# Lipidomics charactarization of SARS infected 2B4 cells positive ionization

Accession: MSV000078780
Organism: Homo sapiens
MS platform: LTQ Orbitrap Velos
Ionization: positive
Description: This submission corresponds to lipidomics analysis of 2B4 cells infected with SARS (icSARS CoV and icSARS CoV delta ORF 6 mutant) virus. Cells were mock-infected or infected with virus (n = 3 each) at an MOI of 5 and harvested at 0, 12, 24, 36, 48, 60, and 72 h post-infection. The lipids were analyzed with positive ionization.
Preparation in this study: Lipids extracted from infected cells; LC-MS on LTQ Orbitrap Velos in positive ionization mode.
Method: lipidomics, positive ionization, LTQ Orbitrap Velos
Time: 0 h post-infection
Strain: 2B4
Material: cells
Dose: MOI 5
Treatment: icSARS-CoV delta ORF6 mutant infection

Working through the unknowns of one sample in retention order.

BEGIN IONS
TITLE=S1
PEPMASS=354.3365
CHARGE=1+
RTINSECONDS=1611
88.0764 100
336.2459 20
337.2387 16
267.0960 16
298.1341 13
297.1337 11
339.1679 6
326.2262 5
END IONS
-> Best ion formula, uncertain: C22H44NO2+.
Peaks:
  88.0764 = C4H10NO+

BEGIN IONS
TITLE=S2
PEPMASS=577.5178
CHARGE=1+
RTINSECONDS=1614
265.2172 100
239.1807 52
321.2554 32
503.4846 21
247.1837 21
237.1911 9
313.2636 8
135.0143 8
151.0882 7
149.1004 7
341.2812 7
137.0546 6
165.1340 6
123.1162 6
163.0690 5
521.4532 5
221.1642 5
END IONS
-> Best ion formula, uncertain: C37H69O4+. A better scan would help confirm this.

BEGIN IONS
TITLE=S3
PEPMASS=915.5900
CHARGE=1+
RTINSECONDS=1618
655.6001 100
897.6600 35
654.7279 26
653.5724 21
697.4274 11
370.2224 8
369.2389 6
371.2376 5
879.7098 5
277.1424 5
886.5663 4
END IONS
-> A weak lead: PI 40:4, C49H87O13P, [M+H]+. A better scan would help confirm this.
Peaks:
  277.1424 = C16H21O4+
  369.2389 = C17H38O6P+
  371.2376 = C27H31O+
  653.5724 = C40H77O6+
  655.6001 = C44H79O3+
  697.4274 = C34H66O12P+

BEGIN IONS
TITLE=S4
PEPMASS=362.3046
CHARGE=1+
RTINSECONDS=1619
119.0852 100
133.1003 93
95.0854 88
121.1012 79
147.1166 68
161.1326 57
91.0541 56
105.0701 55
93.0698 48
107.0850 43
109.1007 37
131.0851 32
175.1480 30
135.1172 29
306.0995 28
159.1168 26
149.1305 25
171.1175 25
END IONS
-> A weak lead: FA 23:5, C23H36O2, [M+NH4]+.
Peaks:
  91.0541 = C7H7+
  93.0698 = C7H9+
  95.0854 = C7H11+
  105.0701 = C8H9+
  107.0850 = C8H11+
  109.1007 = C8H13+
  119.0852 = C9H11+
  121.1012 = C9H13+
  131.0851 = C10H11+
  133.1003 = C10H13+
  135.1172 = C10H15+
  147.1166 = C11H15+
  159.1168 = C12H15+
  161.1326 = C12H17+
  171.1175 = C13H15+
  175.1480 = C13H19+

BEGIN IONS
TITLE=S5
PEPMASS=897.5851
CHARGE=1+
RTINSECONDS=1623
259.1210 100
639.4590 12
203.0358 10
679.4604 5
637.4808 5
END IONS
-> Best ion formula, uncertain: C49H86O12P+. Another ion of the same compound would help confirm this. Some main peaks are unassigned, so the spectrum may be mixed.

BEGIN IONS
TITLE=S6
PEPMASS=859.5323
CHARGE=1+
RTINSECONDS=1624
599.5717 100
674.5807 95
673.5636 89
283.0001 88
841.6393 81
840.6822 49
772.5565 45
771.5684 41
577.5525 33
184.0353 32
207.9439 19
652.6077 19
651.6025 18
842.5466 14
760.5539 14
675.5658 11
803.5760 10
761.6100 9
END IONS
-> Best ion formula, uncertain: C45H80O13P+. A better scan would help confirm this.

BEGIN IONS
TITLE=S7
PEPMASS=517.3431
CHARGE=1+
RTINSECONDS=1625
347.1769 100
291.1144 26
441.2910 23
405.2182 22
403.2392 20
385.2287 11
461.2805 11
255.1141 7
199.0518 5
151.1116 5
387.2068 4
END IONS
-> Best ion formula, uncertain: C31H50O4P+.
Peaks:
  151.1116 = C10H15O+
  199.0518 = C9H12O3P+
  255.1141 = C13H20O3P+
  291.1144 = C16H20O3P+
  347.1769 = C20H28O3P+
  387.2068 = C23H32O3P+
  403.2392 = C24H36O3P+
  405.2182 = C23H34O4P+
  461.2805 = C27H42O4P+ loss of C4H8

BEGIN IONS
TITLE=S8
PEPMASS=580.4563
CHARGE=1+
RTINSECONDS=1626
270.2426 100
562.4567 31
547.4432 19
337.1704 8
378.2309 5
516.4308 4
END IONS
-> Best ion formula, uncertain: C34H62NO6+. A better scan would help confirm this.
Peaks:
  270.2426 = C16H32NO2+
